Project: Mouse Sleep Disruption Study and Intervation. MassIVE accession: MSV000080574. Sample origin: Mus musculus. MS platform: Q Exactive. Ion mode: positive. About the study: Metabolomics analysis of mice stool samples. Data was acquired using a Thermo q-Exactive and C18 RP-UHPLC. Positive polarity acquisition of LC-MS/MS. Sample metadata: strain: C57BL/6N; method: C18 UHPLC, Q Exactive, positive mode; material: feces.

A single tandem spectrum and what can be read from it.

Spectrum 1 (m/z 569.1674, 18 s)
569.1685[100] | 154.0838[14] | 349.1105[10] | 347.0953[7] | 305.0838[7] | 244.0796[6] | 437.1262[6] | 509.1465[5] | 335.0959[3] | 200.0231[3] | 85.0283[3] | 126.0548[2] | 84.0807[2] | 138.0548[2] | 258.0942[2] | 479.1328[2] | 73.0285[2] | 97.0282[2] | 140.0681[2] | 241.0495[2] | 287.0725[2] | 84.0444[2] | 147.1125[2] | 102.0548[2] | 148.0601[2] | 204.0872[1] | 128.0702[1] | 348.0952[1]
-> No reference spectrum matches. Formula: undetermined. Mass differences fit C2H4O2 to 509.1465, C5H8O4 to 437.1262. Fragments with one fitting formula: 147.1125 C6H15N2O2+, 102.0548 C4H8NO2+, 85.0283 C4H5O2+, 84.0807 C5H10N+, 84.0444 C4H6NO+, 73.0285 C3H5O2+. Commonly read as 84.0807 (lysine or pipecolate immonium), though other structures fit.
